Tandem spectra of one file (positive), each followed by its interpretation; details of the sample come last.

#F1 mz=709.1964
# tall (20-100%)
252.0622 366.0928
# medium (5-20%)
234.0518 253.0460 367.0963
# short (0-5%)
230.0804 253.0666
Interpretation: Ion formula probably C36H34N2NaO12+. Observed at 511 s.
Peaks:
  230.0804 C13H12NO3+
  234.0518 C13H9NNaO2+
  252.0622 C13H11NNaO3+

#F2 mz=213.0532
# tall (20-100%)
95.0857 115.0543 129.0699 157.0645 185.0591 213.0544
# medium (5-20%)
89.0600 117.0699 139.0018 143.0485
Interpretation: Ion formula probably C13H9O3+. Another ion of the same compound would help confirm this. Observed at 511 s.
Peaks:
  115.0543 C9H7+ loss of C4H2O3
  129.0699 C10H9+ loss of C3O3
  143.0485 C10H7O+ loss of C3H2O2
  157.0645 C11H9O+ loss of C2O2
  185.0591 C12H9O2+ loss of CO
  213.0544 precursor

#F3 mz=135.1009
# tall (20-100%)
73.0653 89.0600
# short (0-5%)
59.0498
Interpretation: [M+H]+ of C6H14O3, probably 2-(2-Ethoxyethoxy)ethanol, CCOCCOCCO. Observed at 511 s.
Structure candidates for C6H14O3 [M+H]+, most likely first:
  2-(2-Ethoxyethoxy)ethanol, CCOCCOCCO 0.80
  none of these 0.20
Peaks:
  59.0498 C3H7O+ loss of C3H8O2
  73.0653 C4H9O+ (*CCOCC)
  89.0600 C4H9O2+ loss of C2H6O

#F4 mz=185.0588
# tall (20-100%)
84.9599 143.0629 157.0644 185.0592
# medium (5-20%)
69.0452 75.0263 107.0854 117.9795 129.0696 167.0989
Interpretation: Ion formula probably C12H9O2+. Observed at 512 s.

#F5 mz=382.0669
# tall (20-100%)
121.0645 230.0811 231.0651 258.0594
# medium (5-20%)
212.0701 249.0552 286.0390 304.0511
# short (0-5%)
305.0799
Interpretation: Ranked ion formulas (unconfirmed): C17H17ClNO7+ (84% of fragment height). Observed at 512 s.

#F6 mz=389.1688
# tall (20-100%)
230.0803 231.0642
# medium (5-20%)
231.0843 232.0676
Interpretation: Likely formula C20H24N2O6 ([M+H]+, ion C20H25N2O6+). Observed at 512 s.
Peaks:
  230.0803 C13H12NO3+ loss of C7H13NO3
  231.0642 C13H11O4+ loss of C7H14N2O2

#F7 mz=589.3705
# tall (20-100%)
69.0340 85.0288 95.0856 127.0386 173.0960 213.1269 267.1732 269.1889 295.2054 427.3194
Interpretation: Likely formula C34H52O8 ([M+H]+, ion C34H53O8+). Observed at 512 s.
Peaks:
  69.0340 C4H5O+
  85.0288 C4H5O2+
  95.0856 C7H11+
  127.0386 C6H7O3+
  173.0960 C12H13O+
  213.1269 C15H17O+
  267.1732 C19H23O+
  269.1889 C19H25O+
  295.2054 C21H27O+
  427.3194 C28H43O3+ loss of C6H10O5

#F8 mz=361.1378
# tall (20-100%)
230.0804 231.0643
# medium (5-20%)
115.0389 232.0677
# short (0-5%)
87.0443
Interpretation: Likely formula C18H17NO6 ([M+NH4]+, ion C18H21N2O6+). Observed at 512 s.
Structure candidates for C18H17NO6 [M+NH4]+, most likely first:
  Pestalamide A, CC(CC(=O)NC(=O)c1coc(Cc2ccccc2)cc1=O)C(=O)O 0.39
  none of these 0.61
Peaks:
  87.0443 C4H7O2+
  115.0389 C5H7O3+
  230.0804 C13H12NO3+ loss of C5H9NO3
  231.0643 C13H11O4+ loss of C5H10N2O2

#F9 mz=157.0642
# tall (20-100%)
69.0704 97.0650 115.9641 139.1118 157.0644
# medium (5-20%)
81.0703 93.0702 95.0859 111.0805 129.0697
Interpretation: Ion formula probably C11H9O+. Observed at 513 s.

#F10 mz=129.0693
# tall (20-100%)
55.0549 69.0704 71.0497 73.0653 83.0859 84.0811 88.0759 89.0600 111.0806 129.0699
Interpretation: Low-mass fragments fit 55.0549 C4H7+. Observed at 514 s.

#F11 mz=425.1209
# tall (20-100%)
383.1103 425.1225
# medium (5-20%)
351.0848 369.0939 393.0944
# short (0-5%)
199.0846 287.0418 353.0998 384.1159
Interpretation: Likely formula C23H20O8 ([M+H]+, ion C23H21O8+). Observed at 514 s.
Structure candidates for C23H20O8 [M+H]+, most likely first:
  demethylkotanin, COc1cc(C)c2c(OC)cc(=O)oc2c1-c1c(O)cc(C)c2c(OC)cc(=O)oc12 0.12
  Isokotanin B, COc1cc2oc(=O)cc(OC)c2c(C)c1-c1c(O)cc2oc(=O)cc(OC)c2c1C 0.03
  none of these 0.85
Peaks:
  351.0848 C20H15O6+ loss of C3H6O2
  353.0998 C20H17O6+ loss of C3H4O2
  383.1103 C21H19O7+ loss of C2H2O
  393.0944 C22H17O7+ loss of CH4O
  425.1225 precursor

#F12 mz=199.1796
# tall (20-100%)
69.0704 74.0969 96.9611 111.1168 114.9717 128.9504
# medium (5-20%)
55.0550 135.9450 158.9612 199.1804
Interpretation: Ion formula probably C11H23N2O+. Another ion of the same compound would help confirm this. Observed at 515 s.
Peaks:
  55.0550 C4H7+ loss of C7H16N2O
  69.0704 C5H9+ loss of C6H14N2O
  74.0969 C4H12N+ loss of C7H11NO
  111.1168 C8H15+ loss of C3H8N2O
  199.1804 precursor

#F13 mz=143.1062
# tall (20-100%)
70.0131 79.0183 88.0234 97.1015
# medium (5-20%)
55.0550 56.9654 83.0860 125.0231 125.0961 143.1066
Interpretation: Likely formula C8H14O2 ([M+H]+, ion C8H15O2+). Much of the strong signal is not assigned to this ion. Observed at 515 s.

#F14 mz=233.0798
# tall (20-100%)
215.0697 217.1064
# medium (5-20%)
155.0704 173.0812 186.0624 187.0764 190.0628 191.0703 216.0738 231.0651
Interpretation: Precursor loses H2O to 215.0697. Ranked ion formulas (unconfirmed): C13H13O4+ (54% of fragment height). Top candidate: [M+H]+ of C13H12O4. Assuming C13H13O4+: assigned ions: 215.0697 C13H11O3+, 191.0703 C11H11O3+. Observed at 517 s.

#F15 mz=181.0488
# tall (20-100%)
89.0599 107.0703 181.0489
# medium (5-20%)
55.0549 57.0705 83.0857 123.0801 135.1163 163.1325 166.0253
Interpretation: Ion formula probably C9H9O4+. Observed at 517 s.

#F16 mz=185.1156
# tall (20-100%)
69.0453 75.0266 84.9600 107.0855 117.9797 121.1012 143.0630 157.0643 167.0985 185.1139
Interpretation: Precursor loses CH2O2 + H2O to 121.1012. Low-mass fragments fit 121.1012 C9H13+, 107.0855 C8H11+. Observed at 518 s.

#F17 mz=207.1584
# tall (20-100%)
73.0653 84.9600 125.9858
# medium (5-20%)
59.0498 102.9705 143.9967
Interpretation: Likely formula C10H22O4 ([M+H]+, ion C10H23O4+). Much of the strong signal is not assigned to this ion. Observed at 520 s.

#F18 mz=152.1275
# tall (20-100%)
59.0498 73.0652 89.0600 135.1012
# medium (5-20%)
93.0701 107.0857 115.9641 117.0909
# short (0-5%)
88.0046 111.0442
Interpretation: Tentatively 2-(2-Ethoxyethoxy)ethanol, CCOCCOCCO or a related isomer (C6H14O3, [M+NH4]+). Observed at 521 s.
Structure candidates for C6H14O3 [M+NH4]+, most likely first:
  2-(2-Ethoxyethoxy)ethanol, CCOCCOCCO 0.50
  none of these 0.50
Peaks:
  59.0498 C3H7O+ loss of C3H11NO2
  73.0652 C4H9O+ loss of C2H9NO2
  89.0600 C4H9O2+ loss of C2H9NO
  117.0909 C6H13O2+ loss of H2O + NH3
  135.1012 C6H15O3+ loss of NH3

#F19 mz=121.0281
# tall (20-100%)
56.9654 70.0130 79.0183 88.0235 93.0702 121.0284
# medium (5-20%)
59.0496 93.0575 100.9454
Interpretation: Ion formula probably C7H5O2+. A better scan would help confirm this. Much of the strong signal is not assigned to this ion. Observed at 521 s.

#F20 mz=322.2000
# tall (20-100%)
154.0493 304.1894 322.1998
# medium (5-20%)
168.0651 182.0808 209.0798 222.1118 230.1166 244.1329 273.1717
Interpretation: Tentatively CCC1Oc2ccn(OC)c(=O)c2C2C(C)CC(C)C(O)C12C or a related isomer (C18H27NO4, [M+H]+). Observed at 521 s.
Structure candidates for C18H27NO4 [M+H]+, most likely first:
  CCC1Oc2ccn(OC)c(=O)c2C2C(C)CC(C)C(O)C12C 0.25
  none of these 0.75
Peaks:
  154.0493 C7H8NO3+ loss of C11H20O
  168.0651 C8H10NO3+ loss of C10H18O
  182.0808 C9H12NO3+ loss of C9H16O
  209.0798 C11H13O4+ loss of C7H15N
  222.1118 C12H16NO3+ loss of C6H12O
  244.1329 C15H18NO2+ loss of C3H10O2
  273.1717 C17H23NO2+•
  304.1894 C18H26NO3+ loss of H2O
  322.1998 precursor

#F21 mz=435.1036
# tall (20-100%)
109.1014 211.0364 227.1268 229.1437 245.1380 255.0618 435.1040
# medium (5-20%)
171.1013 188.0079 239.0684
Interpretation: Tentatively CC=CC1=CC2=CC(=O)C(C)(OC(=O)c3c(OC)cc(O)cc3OC)C(=O)C2=CO1 or a related isomer (C22H20O8, [M+Na]+). Class: Azaphilones. Observed at 523 s.
Structure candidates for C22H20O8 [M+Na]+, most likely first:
  CC=CC1=CC2=CC(=O)C(C)(OC(=O)c3c(OC)cc(O)cc3OC)C(=O)C2=CO1 0.24
  4'-hydroxy-3'-methoxy-(S)-mitorubrin, CC=CC1=CC2=CC(=O)C(C)(OC(=O)c3c(C)cc(O)c(O)c3OC)C(=O)C2=CO1 0.15
  6'-hydroxy-3'-methoxy-mitorubrin, CC=CC1=CC2=CC(=O)C(C)(OC(=O)c3c(OC)cc(O)c(O)c3C)C(=O)C2=CO1 0.04
  none of these 0.57
Peaks:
  109.1014 C8H13+
  188.0079 C8H5NaO4+•
  211.0364 C11H8NaO3+
  239.0684 C13H12NaO3+ loss of C9H8O5
  255.0618 C13H12NaO4+ loss of C9H8O4
  435.1040 precursor

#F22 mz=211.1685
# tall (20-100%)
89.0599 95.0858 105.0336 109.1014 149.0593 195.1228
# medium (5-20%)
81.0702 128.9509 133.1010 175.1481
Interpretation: Likely formula C13H22O2 ([M+H]+, ion C13H23O2+). Observed at 523 s.

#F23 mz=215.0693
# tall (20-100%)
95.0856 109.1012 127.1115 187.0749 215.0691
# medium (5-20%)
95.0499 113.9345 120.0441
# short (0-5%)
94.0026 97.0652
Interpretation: Ion formula probably C13H11O3+. Observed at 523 s.

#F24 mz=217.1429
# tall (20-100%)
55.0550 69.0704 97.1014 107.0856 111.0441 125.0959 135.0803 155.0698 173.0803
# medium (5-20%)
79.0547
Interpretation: Tentatively 10-Methoxy-10-oxodecanoic acid, COC(=O)CCCCCCCCC(=O)O or a related isomer (C11H20O4, [M+H]+). Observed at 523 s.
Peaks:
  55.0550 C4H7+ loss of C7H14O4
  69.0704 C5H9+ loss of C6H12O4
  79.0547 C6H7+ loss of C5H14O4
  97.1014 C7H13+ loss of C4H8O4
  107.0856 C8H11+ loss of C3H10O4
  111.0441 C6H7O2+ loss of C5H14O2
  125.0959 C8H13O+ loss of C3H8O3
  135.0803 C9H11O+ loss of C2H10O3
  155.0698 C8H11O3+ loss of C3H10O
  173.0803 C8H13O4+ loss of C3H8

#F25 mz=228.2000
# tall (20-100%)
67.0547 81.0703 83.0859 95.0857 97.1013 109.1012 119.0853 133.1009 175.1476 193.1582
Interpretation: Unassigned. Observed at 524 s.

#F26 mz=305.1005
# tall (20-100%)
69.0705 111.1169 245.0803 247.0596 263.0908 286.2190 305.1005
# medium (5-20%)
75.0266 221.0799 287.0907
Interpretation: Tentatively COc1cc(OC)c2c(O)c3c(cc2c1)OC(C)(O)CC3=O (C16H16O6, [M+H]+). Observed at 524 s.
Structure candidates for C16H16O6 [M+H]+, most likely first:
  COc1cc(OC)c2c(O)c3c(cc2c1)OC(C)(O)CC3=O 0.53
  none of these 0.47
Peaks:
  69.0705 C5H9+
  221.0799 C12H13O4+ loss of C4H4O2
  245.0803 C14H13O4+ loss of C2H4O2
  247.0596 C13H11O5+ loss of C3H6O
  263.0908 C14H15O5+ loss of C2H2O
  287.0907 C16H15O5+ loss of H2O
  305.1005 precursor

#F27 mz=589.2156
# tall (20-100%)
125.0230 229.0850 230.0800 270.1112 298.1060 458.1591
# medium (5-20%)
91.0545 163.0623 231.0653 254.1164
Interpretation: Low-mass fragments fit 91.0545 C7H7+. Ranked ion formulas (unconfirmed): C32H33N2O9+ (93% of fragment height). Observed at 525 s.

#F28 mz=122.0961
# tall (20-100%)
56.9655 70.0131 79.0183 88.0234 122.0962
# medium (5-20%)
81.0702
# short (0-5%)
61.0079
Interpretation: Composition C8H12N+; not identified further. A better scan would help confirm this. Much of the strong signal is not assigned to this ion. Observed at 525 s.

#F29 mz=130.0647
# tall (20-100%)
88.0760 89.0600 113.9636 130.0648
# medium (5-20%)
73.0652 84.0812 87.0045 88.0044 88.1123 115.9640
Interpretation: Ion formula probably C9H8N+. The call may need more than this one scan. Observed at 525 s.

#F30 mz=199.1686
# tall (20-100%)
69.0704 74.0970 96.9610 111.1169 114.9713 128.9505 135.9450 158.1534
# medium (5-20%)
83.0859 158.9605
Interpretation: Likely formula C12H22O2 ([M+H]+, ion C12H23O2+). Much of the strong signal is not assigned to this ion. Observed at 526 s.

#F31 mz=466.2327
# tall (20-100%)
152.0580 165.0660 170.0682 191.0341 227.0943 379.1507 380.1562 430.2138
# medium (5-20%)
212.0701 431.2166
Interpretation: [M+H]+ of C26H31N3O5; probably Speramide B, C=CC(C)(C)C12Nc3c(ccc4c3C=CC(C)(C)O4)C1(O)CC1C(=O)N3CCCC3(O)C(=O)N12 or a near isomer. Class: Indoles and derivatives. Observed at 526 s.
Structure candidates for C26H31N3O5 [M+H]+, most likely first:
  Speramide B, C=CC(C)(C)C12Nc3c(ccc4c3C=CC(C)(C)O4)C1(O)CC1C(=O)N3CCCC3(O)C(=O)N12 0.31
  C=CC(C)(C)C12Nc3cc4c(cc3C1(O)CC1C(=O)N3CCCC3(O)C(=O)N12)C=CC(C)(C)O4 (in silico) 0.06
  Asperversiamide I, C=CC(C)(C)C12Nc3cc4c(cc3C1(O)CC1(NC(=O)C3CCCN3C1=O)O2)C=CC(C)(C)O4 0.04
  C=CC(C)(C)C12Nc3c(ccc4c3OC(C)(C)C=C4)C1(O)CC1C(=O)N3CCCC3(O)C(=O)N12 (in silico) 0.03
  none of these 0.56
Peaks:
  152.0580 C7H8N2O2+•
  165.0660 C8H9N2O2+
  170.0682 C7H10N2O3+•
  191.0341 C10H7O4+
  212.0701 C13H10NO2+
  227.0943 C14H13NO2+•
  379.1507 C21H21N3O4+•
  430.2138 C26H28N3O3+ loss of 2 H2O

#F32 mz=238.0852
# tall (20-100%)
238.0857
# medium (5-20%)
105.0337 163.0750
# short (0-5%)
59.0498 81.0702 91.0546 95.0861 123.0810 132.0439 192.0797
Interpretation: Composition C15H12NO2+; not identified further. Observed at 527 s.

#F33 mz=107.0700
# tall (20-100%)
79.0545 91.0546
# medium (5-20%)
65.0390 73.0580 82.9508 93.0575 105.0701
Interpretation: Composition C4H11O3+; not identified further. A better scan would help confirm this. Much of the strong signal is not assigned to this ion. Observed at 528 s.

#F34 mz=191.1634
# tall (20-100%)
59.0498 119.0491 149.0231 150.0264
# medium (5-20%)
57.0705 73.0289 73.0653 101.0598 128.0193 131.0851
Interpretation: Ion formula probably C10H23O3+. Much of the strong signal is not assigned to this ion. Observed at 528 s.

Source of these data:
Listed for the study as a whole: Bacteria, Fungi
MS platform: Q Exactive Plus
Preparation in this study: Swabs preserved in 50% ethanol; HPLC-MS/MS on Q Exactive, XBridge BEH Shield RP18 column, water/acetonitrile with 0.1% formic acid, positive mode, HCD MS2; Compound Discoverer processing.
Material: building material coupon swab
Setting: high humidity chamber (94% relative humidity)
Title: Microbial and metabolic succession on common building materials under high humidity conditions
Keywords: metabolomics, built environment
Accession: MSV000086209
